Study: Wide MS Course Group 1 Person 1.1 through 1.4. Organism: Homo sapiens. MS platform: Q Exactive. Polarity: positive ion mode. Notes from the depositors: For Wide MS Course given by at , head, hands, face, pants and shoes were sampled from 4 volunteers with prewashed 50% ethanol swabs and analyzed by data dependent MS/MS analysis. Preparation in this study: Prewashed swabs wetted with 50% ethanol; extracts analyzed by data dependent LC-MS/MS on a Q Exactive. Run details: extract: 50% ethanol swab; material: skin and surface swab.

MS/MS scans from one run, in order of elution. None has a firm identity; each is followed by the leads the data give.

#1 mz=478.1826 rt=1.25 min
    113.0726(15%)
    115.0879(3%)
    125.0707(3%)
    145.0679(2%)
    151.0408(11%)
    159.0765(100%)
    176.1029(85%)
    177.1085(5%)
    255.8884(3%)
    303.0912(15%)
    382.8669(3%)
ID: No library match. Formula candidates: C23H32N3O4S2+ (72% of fragment height). Fragments with one fitting formula: 159.0765 C6H11N2O3+.

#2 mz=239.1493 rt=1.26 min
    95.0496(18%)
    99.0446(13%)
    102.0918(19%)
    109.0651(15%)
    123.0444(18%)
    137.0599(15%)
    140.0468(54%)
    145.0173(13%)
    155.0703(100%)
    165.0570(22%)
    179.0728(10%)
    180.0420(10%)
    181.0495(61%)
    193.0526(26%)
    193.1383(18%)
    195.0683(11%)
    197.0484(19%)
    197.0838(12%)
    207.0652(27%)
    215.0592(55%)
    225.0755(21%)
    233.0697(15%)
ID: Composition C10H23O6+; not identified further. This scan alone may not settle the call. Some main peaks are unassigned, so the spectrum may be mixed.

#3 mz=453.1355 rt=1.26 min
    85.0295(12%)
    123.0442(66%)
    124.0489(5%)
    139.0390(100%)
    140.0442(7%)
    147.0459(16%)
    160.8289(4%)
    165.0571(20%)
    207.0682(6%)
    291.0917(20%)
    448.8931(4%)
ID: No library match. Formula: undetermined. Fragments with one fitting formula: 139.0390 C7H7O3+, 123.0442 C7H7O2+.
